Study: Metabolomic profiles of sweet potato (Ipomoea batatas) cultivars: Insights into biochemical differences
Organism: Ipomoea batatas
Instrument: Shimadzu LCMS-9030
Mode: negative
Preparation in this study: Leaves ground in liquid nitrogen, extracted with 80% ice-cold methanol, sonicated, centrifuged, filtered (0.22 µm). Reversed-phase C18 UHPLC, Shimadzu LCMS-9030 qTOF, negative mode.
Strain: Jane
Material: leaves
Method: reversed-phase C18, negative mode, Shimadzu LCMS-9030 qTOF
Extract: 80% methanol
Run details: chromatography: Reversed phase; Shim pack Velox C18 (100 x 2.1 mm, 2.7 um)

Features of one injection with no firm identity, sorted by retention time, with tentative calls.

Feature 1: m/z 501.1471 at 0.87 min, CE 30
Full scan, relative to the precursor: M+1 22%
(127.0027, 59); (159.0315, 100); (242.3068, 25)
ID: Ion formula probably C18H29O16-. This scan alone may not settle the call.

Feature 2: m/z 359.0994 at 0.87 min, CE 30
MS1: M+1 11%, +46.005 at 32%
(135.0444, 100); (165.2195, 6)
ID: [M-H]- of C15H20O10; a weak lead is O=C(O)C(O)Cc1ccc(OC2OC(CO)C(O)C(O)C2O)c(O)c1 or something close to it. This scan alone may not settle the call.
Fragment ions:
- 135.0444 C8H7O2-

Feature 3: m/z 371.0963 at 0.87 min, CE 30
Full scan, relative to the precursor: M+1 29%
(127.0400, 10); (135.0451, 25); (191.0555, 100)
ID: Ion C16H19O10-, likely [M-H]- of C16H20O10; structure open. Likely class: Organooxygen compounds.
Fragment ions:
- 191.0555 C7H11O6-
- 135.0451 C8H7O2-
- 127.0400 C6H7O3-
Candidates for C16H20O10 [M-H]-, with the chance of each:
- O=C(CC(O)c1ccc(O)c(O)c1)OC1CC(O)(C(=O)O)CC(O)C1O (0.25)
- O=C(O)C(Cc1ccc(O)c(O)c1)OC1CC(O)(C(=O)O)CC(O)C1O (0.03)
- none of these (0.72)

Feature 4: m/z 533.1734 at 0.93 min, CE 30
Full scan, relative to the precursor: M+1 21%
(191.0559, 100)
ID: Ion formula probably C19H33O17-. This scan alone may not settle the call.
Fragment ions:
- 191.0559 C7H11O6-

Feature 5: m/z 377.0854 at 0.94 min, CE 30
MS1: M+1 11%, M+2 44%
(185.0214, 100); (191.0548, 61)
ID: Ion formula probably C11H22O12P-. This scan alone may not settle the call.
Fragment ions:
- 191.0548 C7H11O6-
- 185.0214 C4H10O6P-

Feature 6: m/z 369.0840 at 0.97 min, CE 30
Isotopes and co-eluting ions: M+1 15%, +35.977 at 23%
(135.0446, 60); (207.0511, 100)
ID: Ion C16H17O10-, likely [M-H]- of C16H18O10; structure open.
Fragment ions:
- 207.0511 C7H11O7-
- 135.0446 C8H7O2-
Candidates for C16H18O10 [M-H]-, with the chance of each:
- O=C(C=Cc1ccc(O)c(O)c1)OC1CC(O)(C(=O)O)C(O)C(O)C1O (0.21)
- O=C(C=Cc1ccc(O)c(O)c1)OC1C(O)C(O)CC(O)(C(=O)O)C1O (in silico) (0.09)
- none of these (0.70)

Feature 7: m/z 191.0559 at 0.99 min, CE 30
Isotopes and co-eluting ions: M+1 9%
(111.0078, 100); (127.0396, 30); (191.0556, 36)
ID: Tentatively Quinic acid, O=C(O)C1(O)CC(O)C(O)C(O)C1 (C7H12O6, [M-H]-).
Fragment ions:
- 191.0556 precursor
- 127.0396 C6H7O3- loss of CH2O2 + H2O
- 111.0078 C5H3O3- loss of C2H8O3
Candidates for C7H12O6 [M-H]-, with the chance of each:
- Quinic acid, O=C(O)C1(O)CC(O)C(O)C(O)C1 (0.56)
- none of these (0.44)

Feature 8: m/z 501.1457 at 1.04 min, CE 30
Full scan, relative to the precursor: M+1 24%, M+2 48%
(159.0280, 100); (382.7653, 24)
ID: Ion formula probably C18H29O16-. This scan alone may not settle the call. Some main peaks are unassigned, so the spectrum may be mixed.
